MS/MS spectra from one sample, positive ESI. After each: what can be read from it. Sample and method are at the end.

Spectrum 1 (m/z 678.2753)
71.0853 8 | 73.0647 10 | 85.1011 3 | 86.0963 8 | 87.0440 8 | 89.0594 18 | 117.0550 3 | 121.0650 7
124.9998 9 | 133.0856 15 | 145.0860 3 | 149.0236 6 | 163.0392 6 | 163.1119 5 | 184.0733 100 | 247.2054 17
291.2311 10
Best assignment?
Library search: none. Formula candidates: C33H44NO14+, score 0.70. Assuming C33H44NO14+: main product ions: 291.2311 C19H31O2+, 247.2054 C17H27O+, 163.1119 C11H15O+, 163.0392 C9H7O3+, 149.0236 C8H5O3+, 133.0856 C6H13O3+, 121.0650 C8H9O+, 89.0594 C4H9O2+, 87.0440 C4H7O2+, 73.0647 C4H9O+, 71.0853 C5H11+. Observed at 1158 s.

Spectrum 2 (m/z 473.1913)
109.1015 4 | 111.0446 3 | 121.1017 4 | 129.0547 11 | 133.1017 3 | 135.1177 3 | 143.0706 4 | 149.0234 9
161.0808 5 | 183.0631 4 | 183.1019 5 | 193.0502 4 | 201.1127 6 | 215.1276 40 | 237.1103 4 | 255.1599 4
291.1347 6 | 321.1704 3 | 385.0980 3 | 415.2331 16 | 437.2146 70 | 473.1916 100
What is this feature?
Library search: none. Formula: undetermined. Mass differences fit HCl to 437.2146. Fragments with one fitting formula: 161.0808 C7H13O4+, 143.0706 C7H11O3+, 129.0547 C6H9O3+, 109.1015 C8H13+. Observed at 1125 s.

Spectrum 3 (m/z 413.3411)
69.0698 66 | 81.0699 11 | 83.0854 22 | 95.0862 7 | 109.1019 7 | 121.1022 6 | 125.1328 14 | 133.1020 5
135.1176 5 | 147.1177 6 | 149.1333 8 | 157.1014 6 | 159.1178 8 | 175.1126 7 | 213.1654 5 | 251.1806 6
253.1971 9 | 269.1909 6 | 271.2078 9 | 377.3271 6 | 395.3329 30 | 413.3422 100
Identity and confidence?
Ion C28H45O2+, likely [M+H]+ of C28H44O2; structure open. (p = 0.72). Observed at 1320 s.
Peaks:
69.0698: C5H9+
81.0699: C6H9+
83.0854: C6H11+
95.0862: C7H11+
109.1019: C8H13+
125.1328: C9H17+
133.1020: C10H13+
135.1176: C10H15+
147.1177: C11H15+
149.1333: C11H17+
157.1014: C12H13+
159.1178: C12H15+
175.1126: C12H15O+
269.1909: C19H25O+
413.3422: C28H45O2+ precursor
Ranked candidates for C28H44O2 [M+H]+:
1alpha-hydroxyvitamin D2, C=C1C(=CC=C2CCCC3(C)C2CCC3C(C)C=CC(C)C(C)C)CC(O)CC1O: 11%
5,6-Epoxyergosterol, CC(C)C(C)C=CC(C)C1CCC2C3=CC4OC45CC(O)CCC5(C)C3CCC21C: 5%
other: 84%

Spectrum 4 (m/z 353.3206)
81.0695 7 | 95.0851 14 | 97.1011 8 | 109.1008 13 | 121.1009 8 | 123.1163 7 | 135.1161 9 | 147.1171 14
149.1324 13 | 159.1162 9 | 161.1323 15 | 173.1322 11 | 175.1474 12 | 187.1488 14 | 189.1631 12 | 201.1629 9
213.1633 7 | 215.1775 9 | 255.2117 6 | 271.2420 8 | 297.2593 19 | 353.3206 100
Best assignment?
Composition C26H41+; not identified further. Likely class: Steroids and steroid derivatives. (p = 0.96). Observed at 1393 s.
Peaks:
81.0695: C6H9+
95.0851: C7H11+
97.1011: C7H13+
109.1008: C8H13+
121.1009: C9H13+
123.1163: C9H15+
135.1161: C10H15+
147.1171: C11H15+
149.1324: C11H17+
159.1162: C12H15+
161.1323: C12H17+
173.1322: C13H17+
175.1474: C13H19+
187.1488: C14H19+
189.1631: C14H21+
201.1629: C15H21+
213.1633: C16H21+
271.2420: C20H31+ loss of C6H10
353.3206: C26H41+ precursor

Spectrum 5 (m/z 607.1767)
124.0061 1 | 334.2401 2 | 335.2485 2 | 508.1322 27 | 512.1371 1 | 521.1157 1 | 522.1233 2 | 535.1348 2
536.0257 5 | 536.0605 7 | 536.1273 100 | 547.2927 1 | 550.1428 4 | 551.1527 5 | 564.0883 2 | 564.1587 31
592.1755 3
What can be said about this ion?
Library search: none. Formula candidates: C27H31N2O14+, score 0.21. Observed at 1339 s.

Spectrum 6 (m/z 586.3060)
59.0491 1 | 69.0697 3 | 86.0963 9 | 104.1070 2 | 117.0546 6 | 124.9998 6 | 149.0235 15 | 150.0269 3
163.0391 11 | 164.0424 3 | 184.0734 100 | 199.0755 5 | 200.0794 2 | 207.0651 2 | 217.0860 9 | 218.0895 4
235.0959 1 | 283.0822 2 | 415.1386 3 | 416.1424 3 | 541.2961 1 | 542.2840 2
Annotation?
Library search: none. Formula: undetermined. Fragments with one fitting formula: 117.0546 C5H9O3+, 86.0963 C5H12N+. Observed at 1120 s.

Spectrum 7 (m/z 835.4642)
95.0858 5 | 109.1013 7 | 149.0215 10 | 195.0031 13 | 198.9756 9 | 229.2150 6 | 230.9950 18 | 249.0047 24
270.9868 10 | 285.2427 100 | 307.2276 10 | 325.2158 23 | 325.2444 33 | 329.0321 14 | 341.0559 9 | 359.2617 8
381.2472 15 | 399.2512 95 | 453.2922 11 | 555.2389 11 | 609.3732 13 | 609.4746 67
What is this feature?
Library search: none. Formula: undetermined. Fragments with one fitting formula: 109.1013 C8H13+, 95.0858 C7H11+. Observed at 1484 s.

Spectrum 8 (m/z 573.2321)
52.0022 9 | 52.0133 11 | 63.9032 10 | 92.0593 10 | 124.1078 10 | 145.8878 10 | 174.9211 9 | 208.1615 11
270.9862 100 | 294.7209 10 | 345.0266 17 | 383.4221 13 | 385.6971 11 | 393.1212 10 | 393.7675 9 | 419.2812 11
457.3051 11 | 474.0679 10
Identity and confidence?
Ion formula probably C28H38NaO11+. This scan alone may not settle the call. Observed at 1392 s.

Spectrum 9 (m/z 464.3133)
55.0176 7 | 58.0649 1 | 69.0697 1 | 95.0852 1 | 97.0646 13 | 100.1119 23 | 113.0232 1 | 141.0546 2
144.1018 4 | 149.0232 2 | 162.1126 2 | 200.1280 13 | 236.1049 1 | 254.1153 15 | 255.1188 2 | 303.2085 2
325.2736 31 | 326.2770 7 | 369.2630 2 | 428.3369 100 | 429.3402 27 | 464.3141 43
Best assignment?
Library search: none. Formula: undetermined. Mass differences fit HCl to 428.3369. Fragments with one fitting formula: 100.1119 C6H14N+, 97.0646 C6H9O+, 55.0176 C3H3O+. Observed at 1052 s.

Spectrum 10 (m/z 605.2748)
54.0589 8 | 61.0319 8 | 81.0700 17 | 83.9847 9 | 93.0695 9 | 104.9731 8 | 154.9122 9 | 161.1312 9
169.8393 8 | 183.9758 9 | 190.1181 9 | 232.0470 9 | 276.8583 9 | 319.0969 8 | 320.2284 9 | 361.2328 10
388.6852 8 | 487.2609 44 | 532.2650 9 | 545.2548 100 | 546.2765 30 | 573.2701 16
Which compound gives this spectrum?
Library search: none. Formula: undetermined. Mass differences fit C2H4O2 to 545.2548. Fragments with one fitting formula: 93.0695 C7H9+, 81.0700 C6H9+. Observed at 1312 s.

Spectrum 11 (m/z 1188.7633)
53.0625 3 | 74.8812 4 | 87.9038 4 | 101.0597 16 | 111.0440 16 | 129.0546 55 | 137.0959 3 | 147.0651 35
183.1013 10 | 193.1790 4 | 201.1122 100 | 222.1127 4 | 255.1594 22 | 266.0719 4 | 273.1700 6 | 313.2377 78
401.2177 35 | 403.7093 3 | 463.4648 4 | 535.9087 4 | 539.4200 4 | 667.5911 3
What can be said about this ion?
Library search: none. Formula: undetermined. Fragments with one fitting formula: 147.0651 C6H11O4+, 129.0546 C6H9O3+, 111.0440 C6H7O2+, 101.0597 C5H9O2+. Observed at 1363 s.

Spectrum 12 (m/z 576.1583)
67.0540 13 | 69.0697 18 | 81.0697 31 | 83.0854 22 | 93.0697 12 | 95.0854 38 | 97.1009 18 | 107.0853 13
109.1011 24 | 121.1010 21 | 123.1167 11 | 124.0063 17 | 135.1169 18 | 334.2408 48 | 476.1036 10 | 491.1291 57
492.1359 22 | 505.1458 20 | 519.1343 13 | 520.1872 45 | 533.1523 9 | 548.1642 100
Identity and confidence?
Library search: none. Formula: undetermined. Mass differences fit CO to 548.1642. Fragments with one fitting formula: 135.1169 C10H15+, 123.1167 C9H15+, 121.1010 C9H13+, 109.1011 C8H13+, 107.0853 C8H11+, 97.1009 C7H13+, 95.0854 C7H11+, 93.0697 C7H9+, 83.0854 C6H11+, 81.0697 C6H9+, 69.0697 C5H9+, 67.0540 C5H7+. Observed at 1340 s.

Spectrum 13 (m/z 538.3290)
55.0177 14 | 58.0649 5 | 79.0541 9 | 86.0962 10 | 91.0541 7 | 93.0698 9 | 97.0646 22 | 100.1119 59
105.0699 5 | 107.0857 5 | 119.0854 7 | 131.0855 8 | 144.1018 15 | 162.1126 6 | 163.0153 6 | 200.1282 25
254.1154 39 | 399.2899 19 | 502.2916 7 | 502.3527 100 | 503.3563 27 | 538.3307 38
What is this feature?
Ion formula probably C29H49NO6P+. Another ion of the same compound would help confirm this. (p = 0.81). Observed at 1054 s.
Peaks:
55.0177: C3H3O+
58.0649: C3H8N+
79.0541: C6H7+
86.0962: C5H12N+
91.0541: C7H7+
93.0698: C7H9+
97.0646: C6H9O+
100.1119: C6H14N+
105.0699: C8H9+
107.0857: C8H11+
119.0854: C9H11+
131.0855: C10H11+
144.1018: C7H14NO2+
162.1126: C7H16NO3+
163.0153: C5H8O4P+
200.1282: C10H18NO3+
254.1154: C9H21NO5P+
399.2899: C26H39O3+
538.3307: C29H49NO6P+ precursor

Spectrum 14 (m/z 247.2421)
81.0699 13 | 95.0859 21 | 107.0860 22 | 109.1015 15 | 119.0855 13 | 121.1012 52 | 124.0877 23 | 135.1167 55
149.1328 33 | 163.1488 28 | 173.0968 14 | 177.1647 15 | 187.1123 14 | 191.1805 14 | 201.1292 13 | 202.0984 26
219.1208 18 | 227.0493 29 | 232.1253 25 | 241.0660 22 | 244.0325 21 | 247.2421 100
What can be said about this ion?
Composition C18H31+; not identified further. Observed at 1307 s.

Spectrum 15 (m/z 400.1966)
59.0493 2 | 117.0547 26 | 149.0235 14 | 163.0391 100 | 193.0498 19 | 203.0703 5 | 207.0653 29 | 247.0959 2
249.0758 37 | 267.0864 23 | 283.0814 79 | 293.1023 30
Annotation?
Ion C19H30NO8+, likely [M+NH4]+ of C19H26O8; structure open. (p = 0.71). Observed at 792 s.
Peaks:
117.0547: C5H9O3+
149.0235: C8H5O3+
163.0391: C9H7O3+
193.0498: C10H9O4+
203.0703: C12H11O3+
207.0653: C11H11O4+
267.0864: C13H15O6+
283.0814: C13H15O7+

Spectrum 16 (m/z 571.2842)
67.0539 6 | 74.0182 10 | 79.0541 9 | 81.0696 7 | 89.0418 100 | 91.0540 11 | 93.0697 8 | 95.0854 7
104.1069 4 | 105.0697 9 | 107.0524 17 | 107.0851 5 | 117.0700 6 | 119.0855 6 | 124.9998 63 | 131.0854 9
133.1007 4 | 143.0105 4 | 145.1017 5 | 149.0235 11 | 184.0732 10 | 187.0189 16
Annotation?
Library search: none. Formula: undetermined. Fragments with one fitting formula: 131.0854 C10H11+, 119.0855 C9H11+, 117.0700 C9H9+, 107.0851 C8H11+, 105.0697 C8H9+, 95.0854 C7H11+, 93.0697 C7H9+, 91.0540 C7H7+, 81.0696 C6H9+, 79.0541 C6H7+, 67.0539 C5H7+. Observed at 1076 s.

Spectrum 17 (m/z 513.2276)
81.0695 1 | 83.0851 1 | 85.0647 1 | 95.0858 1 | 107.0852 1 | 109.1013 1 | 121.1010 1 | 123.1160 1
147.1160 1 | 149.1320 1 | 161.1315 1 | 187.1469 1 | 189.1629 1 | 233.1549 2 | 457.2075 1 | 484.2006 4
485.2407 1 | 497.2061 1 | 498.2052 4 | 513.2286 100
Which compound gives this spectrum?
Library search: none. Formula: undetermined. Fragments with one fitting formula: 149.1320 C11H17+, 121.1010 C9H13+, 109.1013 C8H13+, 107.0852 C8H11+, 95.0858 C7H11+, 85.0647 C5H9O+, 83.0851 C6H11+, 81.0695 C6H9+. Observed at 1311 s.

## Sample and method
Source given for the study: environmental samples
MS platform: Q Exactive
Preparation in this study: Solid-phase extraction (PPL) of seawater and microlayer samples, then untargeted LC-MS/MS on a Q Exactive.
Material: total organic matter
Extract: solid-phase extraction (PPL)
Setting: seaspray mesocosm
Title: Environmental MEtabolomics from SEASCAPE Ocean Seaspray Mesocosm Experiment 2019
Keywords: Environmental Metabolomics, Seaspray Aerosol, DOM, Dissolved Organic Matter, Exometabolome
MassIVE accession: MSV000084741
